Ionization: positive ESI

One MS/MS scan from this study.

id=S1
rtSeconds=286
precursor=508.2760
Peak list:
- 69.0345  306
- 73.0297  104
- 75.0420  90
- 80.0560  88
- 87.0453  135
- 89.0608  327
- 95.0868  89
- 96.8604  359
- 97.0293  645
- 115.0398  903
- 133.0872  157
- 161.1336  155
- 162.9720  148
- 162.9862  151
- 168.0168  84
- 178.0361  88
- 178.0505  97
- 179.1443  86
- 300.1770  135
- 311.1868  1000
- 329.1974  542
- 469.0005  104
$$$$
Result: Best ion formula, uncertain: C23H42NO11+.
Assigned peaks: 69.0345 C4H5O+; 73.0297 C3H5O2+; 87.0453 C4H7O2+; 89.0608 C4H9O2+; 95.0868 C7H11+; 97.0293 C5H5O2+; 115.0398 C5H7O3+; 133.0872 C6H13O3+; 161.1336 C12H17+; 178.0361 C5H8NO6+; 178.0505 C9H8NO3+; 179.1443 C12H19O+; 311.1868 C17H27O5+; 329.1974 C17H29O6+
